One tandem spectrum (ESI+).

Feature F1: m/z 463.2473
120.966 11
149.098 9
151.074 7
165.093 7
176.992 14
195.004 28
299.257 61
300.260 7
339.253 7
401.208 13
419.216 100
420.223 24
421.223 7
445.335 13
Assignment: Ion formula probably C20H41NaO8P+. This ion alone may not settle the call. Elutes at 372 s.
Annotated peaks: m/z 176.992 C3H7NaO5P+ | m/z 195.004 C3H9NaO6P+ | m/z 299.257 C18H35O3+ | m/z 419.216 C18H37NaO7P+ (C2H4O lost)

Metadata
Organism: Homo sapiens and Solanum lycopersicum mixture
Mass spectrometer: maXis
Study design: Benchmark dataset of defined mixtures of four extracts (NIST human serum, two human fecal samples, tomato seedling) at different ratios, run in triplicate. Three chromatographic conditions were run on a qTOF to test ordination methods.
Extract: 70/30 methanol/water, SPE Oasis HLB
Material: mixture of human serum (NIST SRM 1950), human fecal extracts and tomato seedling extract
Serum percent: 0
Title: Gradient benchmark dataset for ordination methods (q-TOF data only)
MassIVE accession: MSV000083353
